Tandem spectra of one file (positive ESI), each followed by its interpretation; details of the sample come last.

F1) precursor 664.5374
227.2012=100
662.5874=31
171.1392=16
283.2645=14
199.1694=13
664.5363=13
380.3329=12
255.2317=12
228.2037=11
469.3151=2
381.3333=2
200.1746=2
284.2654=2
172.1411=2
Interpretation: [M+NH4]+ of C36H70O9; a weak lead is CCCCCCCCCCCCCCCC(=O)OCCOCCOCCOCCOCCOCCOC(=O)CCCCCCC or something close to it. RT 475 s.
Annotated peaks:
m/z 171.1392 C10H19O2+
m/z 199.1694 C12H23O2+
m/z 227.2012 C14H27O2+
m/z 255.2317 C16H31O2+
m/z 283.2645 C18H35O2+
m/z 664.5363 precursor
Chance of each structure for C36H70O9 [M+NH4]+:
CCCCCCCCCCCCCCCC(=O)OCCOCCOCCOCCOCCOCCOC(=O)CCCCCCC: 0.29
CCCCCCCCCCCC(=O)OCCOCCOCCOCCOCCOCCOC(=O)CCCCCCCCCCC: 0.28
CCCCCCCCCCCCCC(=O)OCCOCCOCCOCCOCCOCCOC(=O)CCCCCCCCC (in silico): 0.04
other: 0.39

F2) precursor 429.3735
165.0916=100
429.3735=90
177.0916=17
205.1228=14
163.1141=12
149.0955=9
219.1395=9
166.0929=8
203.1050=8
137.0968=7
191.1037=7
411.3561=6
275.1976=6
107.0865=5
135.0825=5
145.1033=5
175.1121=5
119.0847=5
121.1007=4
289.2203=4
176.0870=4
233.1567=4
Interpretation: Ion formula C29H49O2+; adduct and structure open. A better scan would help confirm this. RT 498 s.
Annotated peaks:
m/z 107.0865 C8H11+
m/z 121.1007 C9H13+
m/z 137.0968 C9H13O+
m/z 165.0916 C10H13O2+
m/z 175.1121 C12H15O+
m/z 177.0916 C11H13O2+
m/z 205.1228 C13H17O2+
m/z 219.1395 C14H19O2+
m/z 429.3735 precursor

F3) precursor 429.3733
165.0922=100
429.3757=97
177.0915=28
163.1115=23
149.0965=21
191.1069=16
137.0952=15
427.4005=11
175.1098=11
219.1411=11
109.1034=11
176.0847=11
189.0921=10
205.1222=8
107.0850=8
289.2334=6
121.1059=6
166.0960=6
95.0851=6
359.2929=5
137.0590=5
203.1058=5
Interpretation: Ion formula C29H49O2+; adduct and structure open. A better scan would help confirm this. RT 499 s.
Annotated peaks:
m/z 95.0851 C7H11+
m/z 107.0850 C8H11+
m/z 149.0965 C10H13O+
m/z 163.1115 C11H15O+
m/z 165.0922 C10H13O2+
m/z 176.0847 C11H12O2+•
m/z 177.0915 C11H13O2+
m/z 189.0921 C12H13O2+
m/z 191.1069 C12H15O2+
m/z 205.1222 C13H17O2+
m/z 429.3757 precursor

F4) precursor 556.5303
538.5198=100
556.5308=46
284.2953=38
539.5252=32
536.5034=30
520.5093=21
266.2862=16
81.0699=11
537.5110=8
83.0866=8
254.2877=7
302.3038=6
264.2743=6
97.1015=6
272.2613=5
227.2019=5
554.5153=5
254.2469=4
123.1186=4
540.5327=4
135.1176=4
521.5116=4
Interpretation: Likely formula C34H69NO4 ([M+H]+, ion C34H70NO4+). RT 505 s.
Annotated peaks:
m/z 81.0699 C6H9+
m/z 83.0866 C6H11+
m/z 97.1015 C7H13+
m/z 227.2019 C14H27O2+
m/z 266.2862 C18H36N+
m/z 284.2953 C18H38NO+
m/z 520.5093 C34H66NO2+ loss of 2 H2O
m/z 538.5198 C34H68NO3+ loss of H2O
m/z 556.5308 precursor

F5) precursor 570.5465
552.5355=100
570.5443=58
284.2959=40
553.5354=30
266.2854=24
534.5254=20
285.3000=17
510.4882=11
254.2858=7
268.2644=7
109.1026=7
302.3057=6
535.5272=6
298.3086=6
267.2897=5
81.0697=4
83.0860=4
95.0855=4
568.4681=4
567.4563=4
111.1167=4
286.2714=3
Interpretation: Tentatively the lipid Cer 35:0;O3 (C35H71NO4, [M+H]+). RT 518 s.
Annotated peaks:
m/z 81.0697 C6H9+
m/z 83.0860 C6H11+
m/z 95.0855 C7H11+
m/z 109.1026 C8H13+
m/z 254.2858 C17H36N+
m/z 266.2854 C18H36N+
m/z 268.2644 C17H34NO+
m/z 284.2959 C18H38NO+
m/z 302.3057 C18H40NO2+
m/z 510.4882 C32H64NO3+ loss of C3H8O
m/z 534.5254 C35H68NO2+ loss of 2 H2O
m/z 552.5355 C35H70NO3+ loss of H2O
m/z 570.5443 precursor

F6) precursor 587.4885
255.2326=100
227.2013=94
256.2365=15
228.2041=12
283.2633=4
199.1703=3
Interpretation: Ion formula probably C34H67O7+. RT 519 s.
Annotated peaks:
m/z 227.2013 C14H27O2+
m/z 255.2326 C16H31O2+

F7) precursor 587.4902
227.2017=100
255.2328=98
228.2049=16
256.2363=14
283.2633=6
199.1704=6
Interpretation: Ion formula probably C34H67O7+. RT 520 s.
Annotated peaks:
m/z 199.1704 C12H23O2+
m/z 227.2017 C14H27O2+
m/z 255.2328 C16H31O2+
m/z 283.2633 C18H35O2+

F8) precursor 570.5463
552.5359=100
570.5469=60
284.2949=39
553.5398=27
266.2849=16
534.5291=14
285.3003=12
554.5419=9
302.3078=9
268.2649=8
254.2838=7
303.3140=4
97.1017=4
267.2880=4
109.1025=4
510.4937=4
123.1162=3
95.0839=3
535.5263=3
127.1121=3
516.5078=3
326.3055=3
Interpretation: Tentatively the lipid Cer 35:0;O3 (C35H71NO4, [M+H]+). RT 520 s.
Annotated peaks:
m/z 266.2849 C18H36N+
m/z 268.2649 C17H34NO+
m/z 284.2949 C18H38NO+
m/z 302.3078 C18H40NO2+
m/z 534.5291 C35H68NO2+ loss of 2 H2O
m/z 552.5359 C35H70NO3+ loss of H2O
m/z 570.5469 precursor

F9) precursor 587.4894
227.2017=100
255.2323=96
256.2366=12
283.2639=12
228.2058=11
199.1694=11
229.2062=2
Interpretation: Ion formula probably C34H67O7+. RT 521 s.
Annotated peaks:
m/z 199.1694 C12H23O2+
m/z 227.2017 C14H27O2+
m/z 255.2323 C16H31O2+
m/z 283.2639 C18H35O2+

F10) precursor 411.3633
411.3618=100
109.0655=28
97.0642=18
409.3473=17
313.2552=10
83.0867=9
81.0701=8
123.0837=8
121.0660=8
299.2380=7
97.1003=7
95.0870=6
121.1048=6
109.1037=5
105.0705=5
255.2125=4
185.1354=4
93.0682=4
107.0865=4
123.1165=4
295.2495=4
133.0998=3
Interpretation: Ion formula probably C29H47O+. Likely class: Steroids and steroid derivatives. RT 529 s.
Annotated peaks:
m/z 81.0701 C6H9+
m/z 83.0867 C6H11+
m/z 97.0642 C6H9O+
m/z 105.0705 C8H9+
m/z 107.0865 C8H11+
m/z 109.0655 C7H9O+
m/z 121.0660 C8H9O+
m/z 123.1165 C9H15+
m/z 255.2125 C19H27+
m/z 299.2380 C21H31O+
m/z 313.2552 C22H33O+ loss of C7H14
m/z 411.3618 precursor
Chance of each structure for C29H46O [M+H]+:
Stigmasta-4,22-dien-3-one, CCC(C=CC(C)C1CCC2C3CCC4=CC(=O)CCC4(C)C3CCC12C)C(C)C: 0.14
CC(C)=C(C)CCC(C)C1CCC2C3C(C)CC4=CC(=O)CCC4(C)C3CCC12C: 0.10
C=C(C)C(C)(C)CCC(C)C1CCC2C3CCC4=CC(=O)CCC4(C)C3CCC12C: 0.08
C=C(CCC(C)C1CCC2C3CCC4=CC(=O)CCC4(C)C3CCC12C)C(C)(C)C: 0.05
C=C(CCC(C)C1CCC2C3CCC4=CC(=O)CCC4(C)C3CCC12C)C(C)CC: 0.04
other: 0.59

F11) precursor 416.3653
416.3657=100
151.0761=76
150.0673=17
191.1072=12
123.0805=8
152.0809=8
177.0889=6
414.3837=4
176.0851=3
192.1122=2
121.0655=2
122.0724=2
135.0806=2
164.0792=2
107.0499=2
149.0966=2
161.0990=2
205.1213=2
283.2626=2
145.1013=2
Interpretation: Candidate ion formulas, none certain: C24H51NO2P+ (66% of fragment height). RT 530 s.

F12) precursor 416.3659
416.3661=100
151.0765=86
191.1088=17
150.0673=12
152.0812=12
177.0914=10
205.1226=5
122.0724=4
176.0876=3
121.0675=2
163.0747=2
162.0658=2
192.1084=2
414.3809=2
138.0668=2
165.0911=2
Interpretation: Small ions: 151.0765 C9H11O2+. Candidate ion formulas, none certain: C24H51NO2P+ (53% of fragment height). RT 532 s.

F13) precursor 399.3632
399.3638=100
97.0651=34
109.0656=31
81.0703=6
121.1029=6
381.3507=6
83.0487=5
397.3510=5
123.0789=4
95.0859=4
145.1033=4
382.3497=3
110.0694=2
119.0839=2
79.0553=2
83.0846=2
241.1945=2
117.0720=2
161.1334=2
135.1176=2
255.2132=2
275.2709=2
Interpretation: Tentatively campest-4-en-3-one, CC(C)C(C)CCC(C)C1CCC2C3CCC4=CC(=O)CCC4(C)C3CCC12C (C28H46O, [M+H]+). Likely class: Steroids and steroid derivatives. RT 538 s.
Annotated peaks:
m/z 79.0553 C6H7+
m/z 81.0703 C6H9+
m/z 83.0487 C5H7O+
m/z 95.0859 C7H11+
m/z 97.0651 C6H9O+
m/z 109.0656 C7H9O+
m/z 135.1176 C10H15+
m/z 161.1334 C12H17+
m/z 399.3638 precursor
Chance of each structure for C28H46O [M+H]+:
campest-4-en-3-one, CC(C)C(C)CCC(C)C1CCC2C3CCC4=CC(=O)CCC4(C)C3CCC12C: 0.66
CCC(C)CCCC(C)C1CCC2C3CCC4=CC(=O)CCC4(C)C3CCC12C: 0.03
other: 0.31

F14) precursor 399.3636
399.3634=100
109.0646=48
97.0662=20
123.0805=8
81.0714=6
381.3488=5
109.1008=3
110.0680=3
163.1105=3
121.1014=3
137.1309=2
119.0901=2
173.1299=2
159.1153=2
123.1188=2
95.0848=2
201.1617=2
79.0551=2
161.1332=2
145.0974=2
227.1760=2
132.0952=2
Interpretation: Likely formula C28H46O ([M+H]+, ion C28H47O+). Likely class: Steroids and steroid derivatives. A better scan would help confirm this. RT 539 s.
Annotated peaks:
m/z 109.0646 C7H9O+
m/z 109.1008 C8H13+
m/z 121.1014 C9H13+
m/z 123.0805 C8H11O+
m/z 399.3634 precursor
Chance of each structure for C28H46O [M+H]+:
CCC(C)CCCC(C)C1CCC2C3CCC4=CC(=O)CCC4(C)C3CCC12C: 0.28
campest-4-en-3-one, CC(C)C(C)CCC(C)C1CCC2C3CCC4=CC(=O)CCC4(C)C3CCC12C: 0.07
CC(C)CCCC(C)C1CCC2C3C(C)CC4=CC(=O)CCC4(C)C3CCC12C: 0.06
CCC(CCCC(C)C)C1CCC2C3CCC4=CC(=O)CCC4(C)C3CCC12C: 0.06
other: 0.53

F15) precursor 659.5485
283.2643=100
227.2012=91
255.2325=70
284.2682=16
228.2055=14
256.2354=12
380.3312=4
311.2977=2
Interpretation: [M+H]+ of C38H74O8; probably CCCCCCCCCCCCCCCC(=O)OCCOCCOCCOCCOCCOC(=O)CCCCCCCCCCC or a near isomer. RT 539 s.
Annotated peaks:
m/z 227.2012 C14H27O2+
m/z 255.2325 C16H31O2+
m/z 283.2643 C18H35O2+

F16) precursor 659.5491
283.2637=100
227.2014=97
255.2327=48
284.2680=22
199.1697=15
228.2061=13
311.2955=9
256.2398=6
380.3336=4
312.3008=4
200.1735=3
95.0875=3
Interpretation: [M+H]+ of C38H74O8; probably CCCCCCCCCCCCCCCC(=O)OCCOCCOCCOCCOCCOC(=O)CCCCCCCCCCC or a near isomer. RT 541 s.
Annotated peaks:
m/z 199.1697 C12H23O2+
m/z 227.2014 C14H27O2+
m/z 255.2327 C16H31O2+
m/z 283.2637 C18H35O2+
m/z 311.2955 C20H39O2+

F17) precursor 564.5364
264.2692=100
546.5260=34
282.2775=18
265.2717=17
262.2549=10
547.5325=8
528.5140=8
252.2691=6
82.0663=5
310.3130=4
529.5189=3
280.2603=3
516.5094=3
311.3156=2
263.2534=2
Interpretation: Tentatively the lipid Cer 36:2;O2 (C36H69NO3, [M+H]+). RT 544 s.
Annotated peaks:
m/z 82.0663 C5H8N+
m/z 252.2691 C17H34N+
m/z 262.2549 C18H32N+
m/z 264.2692 C18H34N+
m/z 528.5140 C36H66NO+ loss of 2 H2O
m/z 546.5260 C36H68NO2+ loss of H2O

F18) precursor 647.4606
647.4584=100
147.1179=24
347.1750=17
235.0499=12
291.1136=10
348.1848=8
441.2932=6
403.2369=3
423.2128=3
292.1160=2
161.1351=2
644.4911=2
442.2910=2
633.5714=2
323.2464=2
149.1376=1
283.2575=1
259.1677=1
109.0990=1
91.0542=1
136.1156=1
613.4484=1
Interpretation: Ion formula C42H64O3P+; adduct and structure open. A better scan would help confirm this. RT 548 s.

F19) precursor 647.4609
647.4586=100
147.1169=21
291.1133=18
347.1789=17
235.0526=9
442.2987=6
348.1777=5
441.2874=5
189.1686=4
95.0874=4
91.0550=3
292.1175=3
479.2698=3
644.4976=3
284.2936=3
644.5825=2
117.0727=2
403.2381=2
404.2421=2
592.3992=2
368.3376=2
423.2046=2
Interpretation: Ion formula C42H64O3P+; adduct and structure open. A better scan would help confirm this. RT 548 s.

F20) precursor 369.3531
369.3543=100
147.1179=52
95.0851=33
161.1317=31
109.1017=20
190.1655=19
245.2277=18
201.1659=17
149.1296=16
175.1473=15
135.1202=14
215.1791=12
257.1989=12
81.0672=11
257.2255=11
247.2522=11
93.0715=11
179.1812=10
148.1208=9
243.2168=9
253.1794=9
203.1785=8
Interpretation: Ion formula C27H45+; adduct and structure open. RT 548 s.

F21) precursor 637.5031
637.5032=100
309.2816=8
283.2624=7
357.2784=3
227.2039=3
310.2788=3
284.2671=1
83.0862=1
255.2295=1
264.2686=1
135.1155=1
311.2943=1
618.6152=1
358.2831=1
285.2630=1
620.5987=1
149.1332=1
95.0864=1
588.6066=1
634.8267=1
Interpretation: Small ions: 149.1332 C11H17+, 95.0864 C7H11+, 83.0862 C6H11+. RT 549 s.

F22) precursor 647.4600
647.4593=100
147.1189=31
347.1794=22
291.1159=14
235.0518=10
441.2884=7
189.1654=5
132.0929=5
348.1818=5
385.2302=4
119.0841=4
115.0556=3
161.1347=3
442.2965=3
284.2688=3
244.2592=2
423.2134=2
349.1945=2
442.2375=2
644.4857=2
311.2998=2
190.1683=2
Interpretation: Likely formula C42H63O3P ([M+H]+, ion C42H64O3P+). Likely class: Benzene and substituted derivatives. A better scan would help confirm this. RT 549 s.
Annotated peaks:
m/z 115.0556 C9H7+
m/z 132.0929 C10H12+•
m/z 189.1654 C14H21+
m/z 235.0518 C12H12O3P+
m/z 291.1159 C16H20O3P+
m/z 349.1945 C20H30O3P+
m/z 647.4593 precursor
Chance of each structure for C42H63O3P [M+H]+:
Irgafos 168, CC(C)(C)c1ccc(OP(Oc2ccc(C(C)(C)C)cc2C(C)(C)C)Oc2ccc(C(C)(C)C)cc2C(C)(C)C)c(C(C)(C)C)c1: 0.30
tris(3,5-ditert-butylphenyl) phosphite, CC(C)(C)c1cc(OP(Oc2cc(C(C)(C)C)cc(C(C)(C)C)c2)Oc2cc(C(C)(C)C)cc(C(C)(C)C)c2)cc(C(C)(C)C)c1: 0.06
other: 0.64

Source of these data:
Organism or sample type: Homo sapiens
MS platform: maXis
Preparation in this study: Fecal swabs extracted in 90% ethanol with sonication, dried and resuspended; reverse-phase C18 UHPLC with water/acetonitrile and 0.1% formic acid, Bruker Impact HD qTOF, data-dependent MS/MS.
Extract: 90% ethanol
Material: feces (swab extract)
Project: AMG 500 09202016
Repository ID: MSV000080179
